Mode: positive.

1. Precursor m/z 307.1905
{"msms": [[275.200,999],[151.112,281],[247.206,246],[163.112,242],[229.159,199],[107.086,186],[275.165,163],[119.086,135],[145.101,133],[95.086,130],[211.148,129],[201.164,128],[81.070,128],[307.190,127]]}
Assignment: Composition C18H27O4+; not identified further. Estimated probability 1.00. Elutes at 9.9 min.
Peak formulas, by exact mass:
- 81.070: C6H9+
- 95.086: C7H11+
- 107.086: C8H11+
- 119.086: C9H11+ (C9H16O4 lost)
- 151.112: C10H15O+ (C8H12O3 lost)
- 163.112: C11H15O+ (C7H12O3 lost)
- 201.164: C15H21+ (C3H6O4 lost)
- 211.148: C16H19+ (C2H8O4 lost)
- 229.159: C16H21O+ (C2H6O3 lost)
- 275.165: C17H23O3+ (CH4O lost)
- 307.190: C18H27O4+ (precursor)

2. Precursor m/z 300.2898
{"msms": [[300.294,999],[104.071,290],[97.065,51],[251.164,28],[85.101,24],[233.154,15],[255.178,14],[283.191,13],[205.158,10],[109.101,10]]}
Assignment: Candidate ion formulas, none certain: C18H38NO2+ 0.58. The first would be C18H37NO2 as [M+H]+. Under C18H38NO2+: fragment formulas: 104.071 C4H10NO2+, 97.065 C6H9O+, 85.101 C6H13+. Elutes at 9.9 min.

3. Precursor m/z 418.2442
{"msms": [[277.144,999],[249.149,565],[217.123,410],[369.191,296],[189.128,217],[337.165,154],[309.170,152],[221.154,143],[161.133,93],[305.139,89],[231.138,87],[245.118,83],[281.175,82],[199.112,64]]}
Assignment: Ion C20H36NO8+, likely [M+NH4]+ of C20H32O8; structure open. Elutes at 10.0 min.

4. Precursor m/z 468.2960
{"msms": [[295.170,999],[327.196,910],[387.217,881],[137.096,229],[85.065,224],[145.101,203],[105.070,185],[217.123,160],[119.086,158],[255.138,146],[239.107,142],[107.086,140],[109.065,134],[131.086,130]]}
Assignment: Ion C25H42NO7+, likely [M+NH4]+ of C25H38O7; structure open. A better scan would help confirm this. Estimated probability 0.81. Elutes at 10.1 min.
Peak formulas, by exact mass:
- 85.065: C5H9O+
- 105.070: C8H9+
- 107.086: C8H11+
- 109.065: C7H9O+
- 119.086: C9H11+
- 131.086: C10H11+
- 137.096: C9H13O+
- 217.123: C14H17O2+
- 239.107: C16H15O2+
- 255.138: C17H19O2+
- 387.217: C23H31O5+ (C2H11NO2 lost)

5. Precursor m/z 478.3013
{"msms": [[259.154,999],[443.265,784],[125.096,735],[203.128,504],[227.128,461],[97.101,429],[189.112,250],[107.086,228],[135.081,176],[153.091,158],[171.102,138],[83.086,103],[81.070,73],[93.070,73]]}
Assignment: Best ion formula, uncertain: C23H44NO9+. Elutes at 10.1 min.
Peak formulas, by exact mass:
- 81.070: C6H9+
- 83.086: C6H11+
- 93.070: C7H9+
- 97.101: C7H13+
- 107.086: C8H11+
- 125.096: C8H13O+
- 135.081: C9H11O+
- 153.091: C9H13O2+
- 171.102: C9H15O3+
- 189.112: C9H17O4+
- 203.128: C10H19O4+
- 227.128: C12H19O4+
- 259.154: C13H23O5+
- 443.265: C23H39O8+ (H2O + NH3 lost)

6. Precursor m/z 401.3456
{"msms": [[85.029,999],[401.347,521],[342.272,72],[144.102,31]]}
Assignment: Best ion formula, uncertain: C23H46NO4+. What was isolated is the M+1 isotope of that ion. Estimated probability 0.77. Elutes at 10.2 min.

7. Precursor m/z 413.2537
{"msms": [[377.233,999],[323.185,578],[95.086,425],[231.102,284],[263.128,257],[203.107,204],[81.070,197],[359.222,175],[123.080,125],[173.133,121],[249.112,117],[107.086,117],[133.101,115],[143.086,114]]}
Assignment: Ion C22H37O7+, likely [M+H]+ of C22H36O7; structure open. Estimated probability 0.87. Elutes at 10.2 min.
Peak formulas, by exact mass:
- 81.070: C6H9+
- 95.086: C7H11+
- 107.086: C8H11+
- 123.080: C8H11O+
- 143.086: C11H11+
- 173.133: C13H17+
- 203.107: C13H15O2+
- 323.185: C18H27O5+ (C4H10O2 lost)
- 359.222: C22H31O4+ (3 H2O lost)
- 377.233: C22H33O5+ (2 H2O lost)

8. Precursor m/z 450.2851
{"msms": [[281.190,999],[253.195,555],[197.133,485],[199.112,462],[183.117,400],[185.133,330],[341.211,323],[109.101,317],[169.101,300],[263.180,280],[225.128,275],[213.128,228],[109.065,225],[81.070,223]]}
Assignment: Ion C25H40NO6+, likely [M+NH4]+ of C25H36O6; structure open. Estimated probability 0.99. Elutes at 10.3 min.
Peak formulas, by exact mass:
- 81.070: C6H9+
- 109.065: C7H9O+
- 109.101: C8H13+
- 169.101: C13H13+
- 183.117: C14H15+
- 185.133: C14H17+
- 197.133: C15H17+
- 199.112: C14H15O+
- 213.128: C15H17O+
- 225.128: C16H17O+
- 253.195: C19H25+ (C6H15NO6 lost)
- 341.211: C22H29O3+ (C3H11NO3 lost)

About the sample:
Source given for the study: environmental samples
Mass spectrometer: Q Exactive
Study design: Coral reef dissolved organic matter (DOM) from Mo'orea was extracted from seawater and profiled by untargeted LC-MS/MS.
Material: seawater DOM (PPL extract)
Method: Q Exactive LC-MS/MS, PPL extract
Setting: coral reef, Mo'orea
Dataset: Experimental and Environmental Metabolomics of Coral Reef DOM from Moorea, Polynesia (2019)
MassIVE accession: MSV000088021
